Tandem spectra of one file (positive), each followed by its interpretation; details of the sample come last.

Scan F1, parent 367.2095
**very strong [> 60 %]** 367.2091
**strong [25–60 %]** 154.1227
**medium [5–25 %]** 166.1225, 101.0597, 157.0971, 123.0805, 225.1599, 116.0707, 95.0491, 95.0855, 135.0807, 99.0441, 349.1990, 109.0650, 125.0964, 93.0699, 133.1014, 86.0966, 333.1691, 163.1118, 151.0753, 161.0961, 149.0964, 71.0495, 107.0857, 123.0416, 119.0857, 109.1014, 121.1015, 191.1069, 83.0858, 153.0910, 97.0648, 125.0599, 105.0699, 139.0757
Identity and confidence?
Mass differences fit H2O to 349.1990. Small ions: 163.1118 C11H15O+, 157.0971 C7H13N2O2+, 154.1227 C9H16NO+, 149.0964 C10H13O+, 135.0807 C9H11O+, 133.1014 C10H13+, 125.0964 C8H13O+, 125.0599 C7H9O2+, 123.0805 C8H11O+, 121.1015 C9H13+, 119.0857 C9H11+, 116.0707 C5H10NO2+, 109.1014 C8H13+, 109.0650 C7H9O+, 107.0857 C8H11+, 105.0699 C8H9+, 101.0597 C5H9O2+, 99.0441 C5H7O2+, 97.0648 C6H9O+, 95.0855 C7H11+, 95.0491 C6H7O+, 93.0699 C7H9+, 86.0966 C5H12N+, 83.0858 C6H11+, 71.0495 C4H7O+. Possible markers: 86.0966 (leucine or isoleucine immonium). Ranked ion formulas (unconfirmed): C16H27N6O4+ (score 0.24, explains 96%). Retention time: 229 s.

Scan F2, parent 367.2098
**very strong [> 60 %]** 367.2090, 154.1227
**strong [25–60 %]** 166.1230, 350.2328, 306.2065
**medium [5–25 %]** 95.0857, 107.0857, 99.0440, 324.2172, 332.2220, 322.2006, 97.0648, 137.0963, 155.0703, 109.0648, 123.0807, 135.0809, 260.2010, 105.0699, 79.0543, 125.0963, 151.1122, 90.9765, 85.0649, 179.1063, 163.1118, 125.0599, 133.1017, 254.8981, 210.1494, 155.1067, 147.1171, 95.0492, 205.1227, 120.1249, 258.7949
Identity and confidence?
Best ion formula, uncertain: C18H32NaO6+. This scan alone may not settle the call. Retention time: 247 s.

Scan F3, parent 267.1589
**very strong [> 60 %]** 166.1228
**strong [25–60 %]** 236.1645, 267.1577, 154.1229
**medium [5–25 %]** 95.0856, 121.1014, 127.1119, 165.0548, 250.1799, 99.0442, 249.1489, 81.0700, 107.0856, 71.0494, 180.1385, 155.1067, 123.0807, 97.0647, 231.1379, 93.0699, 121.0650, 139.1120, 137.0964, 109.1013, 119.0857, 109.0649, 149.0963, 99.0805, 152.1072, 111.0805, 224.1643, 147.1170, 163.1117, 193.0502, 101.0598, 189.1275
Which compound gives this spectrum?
Likely formula C15H22O4 ([M+H]+, ion C15H23O4+). Estimated probability 0.71. Retention time: 227 s.
Peak assignments: 267.1577 C15H23O4+ (precursor); 249.1489 C15H21O3+ (loss of H2O); 231.1379 C15H19O2+ (loss of 2 H2O); 189.1275 C13H17O+ (loss of C2H6O3); 165.0548 C9H9O3+; 163.1117 C11H15O+; 155.1067 C9H15O2+; 149.0963 C10H13O+; 147.1170 C11H15+; 139.1120 C9H15O+; 137.0964 C9H13O+; 127.1119 C8H15O+; 123.0807 C8H11O+; 121.1014 C9H13+; 121.0650 C8H9O+; 119.0857 C9H11+; 111.0805 C7H11O+; 109.1013 C8H13+; 109.0649 C7H9O+; 107.0856 C8H11+; 101.0598 C5H9O2+; 99.0805 C6H11O+; 99.0442 C5H7O2+; 97.0647 C6H9O+; 95.0856 C7H11+; 93.0699 C7H9+; 81.0700 C6H9+; 71.0494 C4H7O+
Candidates for C15H22O4 [M+H]+, with the chance of each: CC1=COC2OC3(C)CCC4C(C)CCC1C24OO3 (38%); not listed (62%)

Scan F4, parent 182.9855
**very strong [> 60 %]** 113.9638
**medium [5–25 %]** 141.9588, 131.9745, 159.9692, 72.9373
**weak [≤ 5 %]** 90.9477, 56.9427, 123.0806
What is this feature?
Reads as inorganic or metal-containing ion. Estimated probability 0.80. Retention time: 253 s.

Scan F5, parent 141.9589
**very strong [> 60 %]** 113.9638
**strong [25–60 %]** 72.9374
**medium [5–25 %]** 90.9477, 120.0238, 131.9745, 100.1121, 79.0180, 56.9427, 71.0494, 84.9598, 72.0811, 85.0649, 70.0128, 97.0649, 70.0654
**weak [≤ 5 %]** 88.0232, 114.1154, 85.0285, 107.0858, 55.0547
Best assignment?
Reads as inorganic or metal-containing ion. Estimated probability 0.80. Retention time: 248 s.

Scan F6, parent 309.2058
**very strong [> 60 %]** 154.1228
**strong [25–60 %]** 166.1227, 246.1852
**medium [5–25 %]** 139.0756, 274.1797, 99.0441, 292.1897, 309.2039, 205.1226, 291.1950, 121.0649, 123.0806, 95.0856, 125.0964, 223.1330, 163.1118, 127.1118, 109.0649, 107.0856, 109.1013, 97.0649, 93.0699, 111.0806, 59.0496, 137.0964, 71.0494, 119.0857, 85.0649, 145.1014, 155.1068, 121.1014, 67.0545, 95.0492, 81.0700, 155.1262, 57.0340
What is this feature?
Ion formula C18H29O4+; adduct and structure open. This scan alone may not settle the call. Retention time: 231 s.

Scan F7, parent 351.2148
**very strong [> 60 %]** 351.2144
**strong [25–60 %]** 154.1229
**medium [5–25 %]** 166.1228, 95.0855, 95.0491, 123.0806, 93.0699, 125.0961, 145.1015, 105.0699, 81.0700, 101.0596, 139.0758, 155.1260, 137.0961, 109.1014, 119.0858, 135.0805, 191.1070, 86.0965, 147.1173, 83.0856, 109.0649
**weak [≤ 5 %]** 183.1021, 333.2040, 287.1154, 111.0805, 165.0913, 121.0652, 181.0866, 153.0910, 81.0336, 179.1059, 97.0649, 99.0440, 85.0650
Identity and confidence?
Mass differences fit H2O to 333.2040. Small ions: 166.1228 C10H16NO+, 154.1229 C9H16NO+, 147.1173 C11H15+, 145.1015 C11H13+, 139.0758 C8H11O2+, 137.0961 C9H13O+, 135.0805 C9H11O+, 125.0961 C8H13O+, 123.0806 C8H11O+, 121.0652 C8H9O+, 119.0858 C9H11+, 111.0805 C7H11O+, 109.1014 C8H13+, 109.0649 C7H9O+, 105.0699 C8H9+, 101.0596 C5H9O2+, 99.0440 C5H7O2+, 97.0649 C6H9O+, 95.0855 C7H11+, 95.0491 C6H7O+, 93.0699 C7H9+, 86.0965 C5H12N+, 85.0650 C5H9O+, 83.0856 C6H11+, 81.0700 C6H9+, 81.0336 C5H5O+. Retention time: 237 s.

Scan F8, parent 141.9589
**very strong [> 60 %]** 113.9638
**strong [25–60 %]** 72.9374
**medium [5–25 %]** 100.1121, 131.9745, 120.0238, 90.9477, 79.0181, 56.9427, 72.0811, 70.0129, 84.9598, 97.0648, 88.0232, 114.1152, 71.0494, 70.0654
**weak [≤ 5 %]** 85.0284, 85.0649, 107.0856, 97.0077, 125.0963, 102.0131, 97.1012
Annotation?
Reads as inorganic or metal-containing ion. Estimated probability 0.80. Retention time: 237 s.

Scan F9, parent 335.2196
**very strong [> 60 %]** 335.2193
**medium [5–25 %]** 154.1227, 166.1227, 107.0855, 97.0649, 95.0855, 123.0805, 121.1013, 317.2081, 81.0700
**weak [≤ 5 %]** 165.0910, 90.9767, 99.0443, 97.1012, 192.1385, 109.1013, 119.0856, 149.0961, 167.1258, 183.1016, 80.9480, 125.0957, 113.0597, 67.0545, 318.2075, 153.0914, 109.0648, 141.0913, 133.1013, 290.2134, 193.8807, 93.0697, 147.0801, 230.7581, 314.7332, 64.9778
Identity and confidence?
Best ion formula, uncertain: C18H32NaO4+. This scan alone may not settle the call. Estimated probability 0.75. Retention time: 261 s.
Peak assignments: 335.2193 C18H32NaO4+ (precursor); 317.2081 C18H30NaO3+ (loss of H2O); 183.1016 C10H15O3+; 165.0910 C10H13O2+; 153.0914 C9H13O2+; 149.0961 C10H13O+; 147.0801 C10H11O+; 141.0913 C8H13O2+; 133.1013 C10H13+; 125.0957 C8H13O+; 123.0805 C8H11O+; 121.1013 C9H13+; 119.0856 C9H11+; 113.0597 C6H9O2+; 109.1013 C8H13+; 109.0648 C7H9O+; 107.0855 C8H11+; 99.0443 C5H7O2+; 97.1012 C7H13+; 97.0649 C6H9O+; 95.0855 C7H11+; 93.0697 C7H9+; 81.0700 C6H9+; 67.0545 C5H7+
Candidates for C18H32O4 [M+Na]+, with the chance of each: CCCCCC1OC1CC1OC1CCCCCCCC(=O)O (12%); not listed (88%)

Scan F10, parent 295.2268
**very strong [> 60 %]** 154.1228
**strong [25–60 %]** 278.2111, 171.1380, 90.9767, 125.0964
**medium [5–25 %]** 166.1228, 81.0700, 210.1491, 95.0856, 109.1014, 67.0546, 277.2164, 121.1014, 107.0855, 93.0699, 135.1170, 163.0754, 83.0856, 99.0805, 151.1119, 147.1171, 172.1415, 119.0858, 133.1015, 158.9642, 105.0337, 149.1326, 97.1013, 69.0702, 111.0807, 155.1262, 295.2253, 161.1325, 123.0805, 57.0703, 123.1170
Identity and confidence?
Ion formula C18H31O3+; adduct and structure open. Much of the strong signal is not assigned to this ion. Retention time: 258 s.

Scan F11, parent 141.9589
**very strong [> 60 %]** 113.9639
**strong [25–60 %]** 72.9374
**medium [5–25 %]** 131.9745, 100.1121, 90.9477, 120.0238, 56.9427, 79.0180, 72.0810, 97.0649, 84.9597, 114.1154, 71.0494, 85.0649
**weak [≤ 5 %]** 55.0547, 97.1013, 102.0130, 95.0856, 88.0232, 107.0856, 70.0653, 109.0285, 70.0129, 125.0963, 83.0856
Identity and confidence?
Reads as inorganic or metal-containing ion. Estimated probability 0.80. Retention time: 226 s.

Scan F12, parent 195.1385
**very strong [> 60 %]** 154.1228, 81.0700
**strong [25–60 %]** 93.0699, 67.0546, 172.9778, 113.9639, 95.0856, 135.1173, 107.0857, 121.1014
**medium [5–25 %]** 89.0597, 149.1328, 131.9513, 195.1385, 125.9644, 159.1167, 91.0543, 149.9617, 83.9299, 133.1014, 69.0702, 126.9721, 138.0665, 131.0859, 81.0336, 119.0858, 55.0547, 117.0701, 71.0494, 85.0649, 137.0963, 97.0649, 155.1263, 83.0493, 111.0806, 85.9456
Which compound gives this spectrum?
Ion formula C12H19O2+; adduct and structure open. Estimated probability 1.00. Retention time: 246 s.
Peak assignments: 195.1385 C12H19O2+ (precursor); 159.1167 C12H15+ (loss of 2 H2O); 149.1328 C11H17+ (loss of CH2O2); 137.0963 C9H13O+ (loss of C3H6O); 135.1173 C10H15+ (loss of C2H4O2); 133.1014 C10H13+ (loss of C2H6O2); 131.0859 C10H11+ (loss of C2H8O2); 121.1014 C9H13+ (loss of C3H6O2); 119.0858 C9H11+ (loss of C3H8O2); 117.0701 C9H9+ (loss of C3H10O2); 111.0806 C7H11O+ (loss of C5H8O); 107.0857 C8H11+ (loss of C4H8O2); 97.0649 C6H9O+ (loss of C6H10O); 95.0856 C7H11+; 93.0699 C7H9+; 91.0543 C7H7+; 85.0649 C5H9O+; 83.0493 C5H7O+; 81.0700 C6H9+; 81.0336 C5H5O+; 71.0494 C4H7O+; 69.0702 C5H9+; 67.0546 C5H7+; 55.0547 C4H7+

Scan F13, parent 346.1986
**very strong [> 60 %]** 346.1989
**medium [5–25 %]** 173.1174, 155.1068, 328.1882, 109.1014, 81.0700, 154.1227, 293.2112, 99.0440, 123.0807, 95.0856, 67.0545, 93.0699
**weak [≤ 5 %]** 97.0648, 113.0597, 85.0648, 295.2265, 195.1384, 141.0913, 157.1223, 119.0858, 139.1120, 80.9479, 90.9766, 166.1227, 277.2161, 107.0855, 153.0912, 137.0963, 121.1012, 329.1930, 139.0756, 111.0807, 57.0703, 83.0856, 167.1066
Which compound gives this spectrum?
Best ion formula, uncertain: C18H29NNaO4+. Estimated probability 0.58. Retention time: 256 s.
Peak assignments: 346.1989 C18H29NNaO4+ (precursor); 328.1882 C18H27NNaO3+ (loss of H2O); 293.2112 C18H29O3+ (loss of NNaO); 277.2161 C18H29O2+ (loss of NNaO2); 195.1384 C12H19O2+; 173.1174 C9H17O3+; 167.1066 C10H15O2+; 166.1227 C10H16NO+; 157.1223 C9H17O2+; 155.1068 C9H15O2+; 154.1227 C9H16NO+; 153.0912 C9H13O2+; 141.0913 C8H13O2+; 139.1120 C9H15O+; 139.0756 C8H11O2+; 137.0963 C9H13O+; 123.0807 C8H11O+; 121.1012 C9H13+; 119.0858 C9H11+; 113.0597 C6H9O2+; 111.0807 C7H11O+; 109.1014 C8H13+; 107.0855 C8H11+; 99.0440 C5H7O2+; 97.0648 C6H9O+; 95.0856 C7H11+; 93.0699 C7H9+; 85.0648 C5H9O+; 83.0856 C6H11+; 81.0700 C6H9+; 67.0545 C5H7+; 57.0703 C4H9+

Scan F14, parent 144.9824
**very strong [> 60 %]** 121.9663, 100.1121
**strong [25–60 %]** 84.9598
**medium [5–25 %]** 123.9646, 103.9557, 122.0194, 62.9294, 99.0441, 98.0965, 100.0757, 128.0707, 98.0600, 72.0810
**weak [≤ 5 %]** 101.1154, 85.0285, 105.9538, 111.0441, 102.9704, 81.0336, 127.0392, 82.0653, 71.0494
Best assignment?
Reads as inorganic or metal-containing ion. This scan alone may not settle the call. Estimated probability 0.78. Retention time: 255 s.

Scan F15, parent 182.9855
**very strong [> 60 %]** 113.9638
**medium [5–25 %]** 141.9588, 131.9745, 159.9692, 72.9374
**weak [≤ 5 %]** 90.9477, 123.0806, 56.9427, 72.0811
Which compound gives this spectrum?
Reads as inorganic or metal-containing ion. Estimated probability 0.80. Retention time: 242 s.

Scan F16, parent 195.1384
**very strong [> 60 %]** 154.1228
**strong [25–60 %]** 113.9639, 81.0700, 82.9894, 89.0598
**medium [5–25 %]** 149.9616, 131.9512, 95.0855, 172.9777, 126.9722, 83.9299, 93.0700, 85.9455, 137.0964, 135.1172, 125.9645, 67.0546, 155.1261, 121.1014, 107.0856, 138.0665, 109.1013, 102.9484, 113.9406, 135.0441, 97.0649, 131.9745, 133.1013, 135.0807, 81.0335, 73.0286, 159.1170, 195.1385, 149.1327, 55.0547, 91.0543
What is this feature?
Likely formula C12H18O2 ([M+H]+, ion C12H19O2+). Much of the strong signal is not assigned to this ion. Retention time: 257 s.

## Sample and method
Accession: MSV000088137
